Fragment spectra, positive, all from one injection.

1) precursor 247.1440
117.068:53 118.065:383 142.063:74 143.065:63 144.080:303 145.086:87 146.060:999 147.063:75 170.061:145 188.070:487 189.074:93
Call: Best ion formula, uncertain: C14H19N2O2+. This spectrum alone may not be enough to confirm it. Observed at 1.4 min.
Annotated peaks: 118.065 C8H8N+ | 146.060 C9H8NO+ | 188.070 C11H10NO2+

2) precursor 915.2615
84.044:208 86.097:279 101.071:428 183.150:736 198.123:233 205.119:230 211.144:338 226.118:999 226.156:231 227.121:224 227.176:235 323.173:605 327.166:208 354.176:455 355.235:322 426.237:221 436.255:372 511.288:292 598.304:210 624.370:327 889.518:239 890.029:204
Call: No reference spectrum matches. Formula: undetermined. Fragments with one fitting formula: 101.071 C4H9N2O+, 86.097 C5H12N+, 84.044 C4H6NO+. Often a marker: 86.097 (leucine or isoleucine immonium), 84.044 (glutamate or glutamine fragment); isomers are possible. Observed at 4.8 min.

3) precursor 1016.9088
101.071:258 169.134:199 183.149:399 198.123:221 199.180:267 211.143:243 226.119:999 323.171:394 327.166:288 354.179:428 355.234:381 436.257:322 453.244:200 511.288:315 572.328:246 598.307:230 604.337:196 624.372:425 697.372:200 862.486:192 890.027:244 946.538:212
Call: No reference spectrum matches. Formula: undetermined. Fragments with one fitting formula: 169.134 C9H17N2O+, 101.071 C4H9N2O+. Observed at 4.9 min.

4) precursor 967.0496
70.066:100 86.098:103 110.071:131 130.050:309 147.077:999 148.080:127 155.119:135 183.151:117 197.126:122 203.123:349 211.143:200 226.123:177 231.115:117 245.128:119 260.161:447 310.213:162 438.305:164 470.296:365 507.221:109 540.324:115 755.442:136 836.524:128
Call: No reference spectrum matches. Formula: undetermined. Fragments with one fitting formula: 147.077 C5H11N2O3+, 130.050 C5H8NO3+, 110.071 C5H8N3+. Observed at 4.9 min.

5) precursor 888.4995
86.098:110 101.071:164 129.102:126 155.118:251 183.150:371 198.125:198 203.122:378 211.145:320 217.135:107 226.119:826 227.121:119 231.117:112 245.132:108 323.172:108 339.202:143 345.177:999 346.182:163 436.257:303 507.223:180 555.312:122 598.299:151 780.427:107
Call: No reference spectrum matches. Formula: undetermined. Fragments with one fitting formula: 129.102 C6H13N2O+, 101.071 C4H9N2O+. Observed at 5.0 min.

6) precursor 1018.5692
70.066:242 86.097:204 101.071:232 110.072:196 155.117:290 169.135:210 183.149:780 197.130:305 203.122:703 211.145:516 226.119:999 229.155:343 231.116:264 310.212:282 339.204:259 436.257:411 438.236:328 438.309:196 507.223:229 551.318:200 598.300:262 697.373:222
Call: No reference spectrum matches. Formula: undetermined. Fragments with one fitting formula: 101.071 C4H9N2O+, 86.097 C5H12N+. Often a marker: 86.097 (leucine or isoleucine immonium); isomers are possible. Observed at 5.1 min.

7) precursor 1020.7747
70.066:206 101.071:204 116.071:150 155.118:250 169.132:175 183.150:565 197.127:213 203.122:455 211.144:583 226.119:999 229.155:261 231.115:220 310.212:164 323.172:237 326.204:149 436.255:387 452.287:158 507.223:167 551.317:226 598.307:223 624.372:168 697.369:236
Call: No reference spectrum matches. Formula: undetermined. Fragments with one fitting formula: 155.118 C8H15N2O+, 116.071 C5H10NO2+, 101.071 C4H9N2O+, 70.066 C4H8N+. Often a marker: 70.066 (proline immonium); isomers are possible. Observed at 5.1 min.

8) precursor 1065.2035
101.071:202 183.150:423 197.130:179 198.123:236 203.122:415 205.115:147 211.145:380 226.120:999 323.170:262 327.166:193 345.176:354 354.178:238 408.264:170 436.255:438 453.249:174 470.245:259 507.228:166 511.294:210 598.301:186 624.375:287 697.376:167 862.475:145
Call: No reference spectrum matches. Formula: undetermined. Fragments with one fitting formula: 101.071 C4H9N2O+. Observed at 5.1 min.

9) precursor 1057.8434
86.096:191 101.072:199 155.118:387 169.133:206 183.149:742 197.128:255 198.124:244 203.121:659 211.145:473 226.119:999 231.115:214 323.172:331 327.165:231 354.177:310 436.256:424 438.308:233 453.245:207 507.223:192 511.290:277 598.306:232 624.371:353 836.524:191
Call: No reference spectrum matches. Formula: undetermined. Fragments with one fitting formula: 101.072 C4H9N2O+, 86.096 C5H12N+. Often a marker: 86.096 (leucine or isoleucine immonium); isomers are possible. Observed at 5.1 min.

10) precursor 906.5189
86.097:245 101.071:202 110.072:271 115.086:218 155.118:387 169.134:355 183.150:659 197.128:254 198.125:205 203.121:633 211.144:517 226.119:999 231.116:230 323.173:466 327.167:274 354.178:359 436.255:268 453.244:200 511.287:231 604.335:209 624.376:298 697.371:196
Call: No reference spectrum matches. Formula: undetermined. Fragments with one fitting formula: 169.134 C9H17N2O+, 155.118 C8H15N2O+, 115.086 C5H11N2O+, 101.071 C4H9N2O+, 86.097 C5H12N+. Often a marker: 86.097 (leucine or isoleucine immonium); isomers are possible. Observed at 5.1 min.

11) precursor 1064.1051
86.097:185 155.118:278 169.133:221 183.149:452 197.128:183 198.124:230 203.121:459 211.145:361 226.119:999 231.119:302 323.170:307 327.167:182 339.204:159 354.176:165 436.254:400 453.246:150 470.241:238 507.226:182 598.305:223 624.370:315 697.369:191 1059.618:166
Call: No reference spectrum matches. Formula: undetermined. Fragments with one fitting formula: 155.118 C8H15N2O+, 86.097 C5H12N+. Often a marker: 86.097 (leucine or isoleucine immonium); isomers are possible. Observed at 5.1 min.

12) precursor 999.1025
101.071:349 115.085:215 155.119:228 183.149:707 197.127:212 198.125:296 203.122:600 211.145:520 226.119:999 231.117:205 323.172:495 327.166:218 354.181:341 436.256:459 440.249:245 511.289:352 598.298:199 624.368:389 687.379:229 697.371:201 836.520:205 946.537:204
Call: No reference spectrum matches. Formula: undetermined. Fragments with one fitting formula: 101.071 C4H9N2O+. Observed at 5.1 min.

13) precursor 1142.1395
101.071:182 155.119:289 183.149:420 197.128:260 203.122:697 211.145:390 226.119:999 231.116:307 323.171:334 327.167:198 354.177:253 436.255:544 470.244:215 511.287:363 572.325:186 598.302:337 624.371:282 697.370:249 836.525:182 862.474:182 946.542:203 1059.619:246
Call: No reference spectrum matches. Formula: undetermined. Fragments with one fitting formula: 155.119 C8H15N2O+, 101.071 C4H9N2O+. Observed at 5.1 min.

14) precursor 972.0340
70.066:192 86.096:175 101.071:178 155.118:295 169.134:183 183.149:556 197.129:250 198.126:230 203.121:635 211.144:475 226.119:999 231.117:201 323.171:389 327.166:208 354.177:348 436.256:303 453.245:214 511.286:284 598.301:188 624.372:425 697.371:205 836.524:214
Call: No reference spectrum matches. Formula: undetermined. Fragments with one fitting formula: 169.134 C9H17N2O+, 155.118 C8H15N2O+, 101.071 C4H9N2O+, 86.096 C5H12N+, 70.066 C4H8N+. Often a marker: 86.096 (leucine or isoleucine immonium), 70.066 (proline immonium); isomers are possible. Observed at 5.2 min.

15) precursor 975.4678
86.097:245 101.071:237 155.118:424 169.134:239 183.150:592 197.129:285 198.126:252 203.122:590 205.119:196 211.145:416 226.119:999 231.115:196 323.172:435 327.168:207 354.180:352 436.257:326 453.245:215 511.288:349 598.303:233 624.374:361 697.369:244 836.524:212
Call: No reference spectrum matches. Formula: undetermined. Fragments with one fitting formula: 169.134 C9H17N2O+, 155.118 C8H15N2O+, 101.071 C4H9N2O+, 86.097 C5H12N+. Often a marker: 86.097 (leucine or isoleucine immonium); isomers are possible. Observed at 5.2 min.

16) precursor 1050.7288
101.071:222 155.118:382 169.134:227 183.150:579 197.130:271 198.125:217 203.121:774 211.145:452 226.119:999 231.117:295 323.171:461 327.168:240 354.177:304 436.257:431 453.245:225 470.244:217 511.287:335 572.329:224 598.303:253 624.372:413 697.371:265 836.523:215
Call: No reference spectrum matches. Formula: undetermined. Fragments with one fitting formula: 169.134 C9H17N2O+, 101.071 C4H9N2O+. Observed at 5.2 min.

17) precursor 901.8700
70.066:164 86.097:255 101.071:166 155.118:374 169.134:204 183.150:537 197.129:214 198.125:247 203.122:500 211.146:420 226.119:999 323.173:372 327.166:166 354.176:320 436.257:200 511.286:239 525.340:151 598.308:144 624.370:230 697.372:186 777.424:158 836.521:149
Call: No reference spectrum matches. Formula: undetermined. Fragments with one fitting formula: 169.134 C9H17N2O+, 101.071 C4H9N2O+, 86.097 C5H12N+. Often a marker: 86.097 (leucine or isoleucine immonium); isomers are possible. Observed at 5.2 min.

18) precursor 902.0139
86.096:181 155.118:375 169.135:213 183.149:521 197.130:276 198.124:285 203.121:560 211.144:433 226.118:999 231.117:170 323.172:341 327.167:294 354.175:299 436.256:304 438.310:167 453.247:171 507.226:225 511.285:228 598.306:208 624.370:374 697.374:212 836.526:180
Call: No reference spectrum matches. Formula: undetermined. Fragments with one fitting formula: 155.118 C8H15N2O+, 86.096 C5H12N+. Often a marker: 86.096 (leucine or isoleucine immonium); isomers are possible. Observed at 5.2 min.

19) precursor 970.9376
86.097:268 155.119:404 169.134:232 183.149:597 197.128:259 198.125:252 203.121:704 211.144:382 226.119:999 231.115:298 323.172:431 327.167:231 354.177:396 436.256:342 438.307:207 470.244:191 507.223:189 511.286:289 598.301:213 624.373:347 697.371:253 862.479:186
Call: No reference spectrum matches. Formula: undetermined. Fragments with one fitting formula: 169.134 C9H17N2O+, 155.119 C8H15N2O+, 86.097 C5H12N+. Often a marker: 86.097 (leucine or isoleucine immonium); isomers are possible. Observed at 5.2 min.

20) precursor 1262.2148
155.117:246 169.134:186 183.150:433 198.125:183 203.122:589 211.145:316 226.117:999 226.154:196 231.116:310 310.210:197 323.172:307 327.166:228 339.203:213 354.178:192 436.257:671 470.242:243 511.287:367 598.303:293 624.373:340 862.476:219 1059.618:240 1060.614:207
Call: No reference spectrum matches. Formula: undetermined. Fragments with one fitting formula: 169.134 C9H17N2O+. Observed at 5.2 min.

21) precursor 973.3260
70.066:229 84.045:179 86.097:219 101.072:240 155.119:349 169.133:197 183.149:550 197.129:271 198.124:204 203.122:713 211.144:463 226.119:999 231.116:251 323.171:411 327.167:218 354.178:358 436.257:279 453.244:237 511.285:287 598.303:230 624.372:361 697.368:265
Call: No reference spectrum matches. Formula: undetermined. Fragments with one fitting formula: 155.119 C8H15N2O+, 101.072 C4H9N2O+, 86.097 C5H12N+, 84.045 C4H6NO+, 70.066 C4H8N+. Often a marker: 86.097 (leucine or isoleucine immonium), 84.045 (glutamate or glutamine fragment), 70.066 (proline immonium); isomers are possible. Observed at 5.3 min.

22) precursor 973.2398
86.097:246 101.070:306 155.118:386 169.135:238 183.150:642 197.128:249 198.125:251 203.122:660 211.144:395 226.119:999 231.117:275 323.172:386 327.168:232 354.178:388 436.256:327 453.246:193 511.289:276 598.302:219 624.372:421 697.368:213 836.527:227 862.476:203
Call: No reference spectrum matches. Formula: undetermined. Fragments with one fitting formula: 155.118 C8H15N2O+, 101.070 C4H9N2O+, 86.097 C5H12N+. Often a marker: 86.097 (leucine or isoleucine immonium); isomers are possible. Observed at 5.3 min.

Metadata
Organism: Homo sapiens
Acquired on: maXis
Preparation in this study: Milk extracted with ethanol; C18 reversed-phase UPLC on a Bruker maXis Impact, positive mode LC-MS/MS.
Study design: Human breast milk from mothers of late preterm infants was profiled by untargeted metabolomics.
Run details: method: C18 RP-UPLC, positive mode, Bruker maXis Impact; clinical group: healthy; material: breast milk; extract: ethanol
Accession: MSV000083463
